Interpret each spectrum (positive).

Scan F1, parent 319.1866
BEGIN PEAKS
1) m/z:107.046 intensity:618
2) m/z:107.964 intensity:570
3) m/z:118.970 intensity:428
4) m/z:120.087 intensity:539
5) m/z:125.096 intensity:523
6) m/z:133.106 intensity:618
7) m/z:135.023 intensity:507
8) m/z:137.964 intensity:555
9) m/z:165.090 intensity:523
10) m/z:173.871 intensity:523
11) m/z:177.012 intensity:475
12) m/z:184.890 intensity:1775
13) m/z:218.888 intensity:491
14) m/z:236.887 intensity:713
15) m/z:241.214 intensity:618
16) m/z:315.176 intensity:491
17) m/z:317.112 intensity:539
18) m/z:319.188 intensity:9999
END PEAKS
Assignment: Ion formula probably C17H28NaO4+. This ion alone may not settle the call. RT = 11.3 min

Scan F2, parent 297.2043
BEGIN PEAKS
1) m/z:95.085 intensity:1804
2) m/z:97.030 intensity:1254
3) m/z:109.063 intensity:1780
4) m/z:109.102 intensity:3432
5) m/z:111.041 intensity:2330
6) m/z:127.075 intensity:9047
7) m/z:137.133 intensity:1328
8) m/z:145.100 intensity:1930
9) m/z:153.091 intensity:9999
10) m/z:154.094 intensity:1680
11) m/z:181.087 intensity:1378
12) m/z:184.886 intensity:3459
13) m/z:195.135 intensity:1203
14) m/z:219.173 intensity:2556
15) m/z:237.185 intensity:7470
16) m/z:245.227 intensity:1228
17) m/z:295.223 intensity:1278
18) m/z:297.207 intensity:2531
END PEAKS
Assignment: Ion formula probably C17H29O4+. RT = 11.3 min.
Peak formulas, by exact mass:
m/z 237.185 C15H25O2+ (C2H4O2 lost)
m/z 219.173 C15H23O+ (C2H6O3 lost)
m/z 195.135 C12H19O2+
m/z 153.091 C9H13O2+
m/z 145.100 C11H13+
m/z 137.133 C10H17+
m/z 127.075 C7H11O2+
m/z 109.102 C8H13+
m/z 109.063 C7H9O+
m/z 95.085 C7H11+

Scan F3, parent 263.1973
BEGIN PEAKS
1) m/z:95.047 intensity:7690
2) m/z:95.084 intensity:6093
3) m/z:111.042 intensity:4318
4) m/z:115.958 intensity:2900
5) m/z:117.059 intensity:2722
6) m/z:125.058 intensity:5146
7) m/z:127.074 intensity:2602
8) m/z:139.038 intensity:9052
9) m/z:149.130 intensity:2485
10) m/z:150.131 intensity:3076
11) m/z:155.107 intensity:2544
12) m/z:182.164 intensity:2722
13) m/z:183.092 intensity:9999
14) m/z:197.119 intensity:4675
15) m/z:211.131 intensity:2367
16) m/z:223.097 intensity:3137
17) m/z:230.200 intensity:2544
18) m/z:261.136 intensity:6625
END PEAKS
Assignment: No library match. No confident formula. RT = 12.0 min

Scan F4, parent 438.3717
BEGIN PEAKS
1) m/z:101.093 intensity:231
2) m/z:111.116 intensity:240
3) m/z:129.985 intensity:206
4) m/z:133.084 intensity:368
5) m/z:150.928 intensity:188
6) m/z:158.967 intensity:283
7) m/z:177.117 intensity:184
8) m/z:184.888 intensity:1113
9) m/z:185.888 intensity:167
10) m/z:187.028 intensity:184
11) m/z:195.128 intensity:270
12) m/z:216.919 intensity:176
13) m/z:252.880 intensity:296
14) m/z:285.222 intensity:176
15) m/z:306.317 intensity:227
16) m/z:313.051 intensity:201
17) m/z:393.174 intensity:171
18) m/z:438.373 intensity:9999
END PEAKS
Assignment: Ion formula probably C23H52NO6+. This spectrum alone may not be enough to confirm it. RT = 14.0 min

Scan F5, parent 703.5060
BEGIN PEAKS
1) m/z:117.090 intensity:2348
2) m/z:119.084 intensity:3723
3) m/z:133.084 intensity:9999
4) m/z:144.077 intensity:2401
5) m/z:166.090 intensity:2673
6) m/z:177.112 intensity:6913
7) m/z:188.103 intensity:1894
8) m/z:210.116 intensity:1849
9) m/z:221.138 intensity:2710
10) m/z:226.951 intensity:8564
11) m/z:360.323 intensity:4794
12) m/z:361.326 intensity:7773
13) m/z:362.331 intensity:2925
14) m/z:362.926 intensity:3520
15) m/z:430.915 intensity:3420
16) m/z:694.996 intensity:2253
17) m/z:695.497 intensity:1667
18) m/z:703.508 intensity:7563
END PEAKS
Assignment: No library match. No confident formula. RT = 14.3 min

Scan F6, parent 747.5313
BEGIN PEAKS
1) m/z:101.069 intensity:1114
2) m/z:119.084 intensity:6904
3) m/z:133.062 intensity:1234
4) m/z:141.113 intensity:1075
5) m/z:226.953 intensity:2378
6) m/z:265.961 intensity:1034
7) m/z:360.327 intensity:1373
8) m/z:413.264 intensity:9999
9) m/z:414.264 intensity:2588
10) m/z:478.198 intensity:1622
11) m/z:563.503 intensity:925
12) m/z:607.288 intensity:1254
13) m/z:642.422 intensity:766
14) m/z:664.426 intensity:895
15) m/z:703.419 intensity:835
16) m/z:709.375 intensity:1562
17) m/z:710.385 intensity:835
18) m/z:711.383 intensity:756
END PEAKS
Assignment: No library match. No confident formula. Fragments with one fitting formula: 101.069 C4H9N2O+. RT = 14.3 min

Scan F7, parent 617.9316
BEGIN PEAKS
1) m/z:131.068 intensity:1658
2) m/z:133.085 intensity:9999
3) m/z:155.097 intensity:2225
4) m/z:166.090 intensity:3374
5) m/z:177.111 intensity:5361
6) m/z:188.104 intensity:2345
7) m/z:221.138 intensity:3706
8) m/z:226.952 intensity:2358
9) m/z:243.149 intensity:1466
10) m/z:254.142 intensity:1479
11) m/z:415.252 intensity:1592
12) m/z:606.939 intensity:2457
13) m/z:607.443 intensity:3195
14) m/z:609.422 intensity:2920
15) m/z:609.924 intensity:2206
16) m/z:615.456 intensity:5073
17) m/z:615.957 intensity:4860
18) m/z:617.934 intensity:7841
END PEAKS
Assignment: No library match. No confident formula. RT = 14.4 min

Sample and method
Organism or sample type: Photorhabdus
MS platform: impact
Preparation in this study: Bacterial culture extracts analysed by UPLC-HRMS on a Bruker impact QTOF instrument.
Study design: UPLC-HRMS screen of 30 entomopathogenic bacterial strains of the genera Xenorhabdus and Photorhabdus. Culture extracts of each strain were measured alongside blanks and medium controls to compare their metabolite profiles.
Data set: Xenorhabdus Photorhabdus GoetheUni
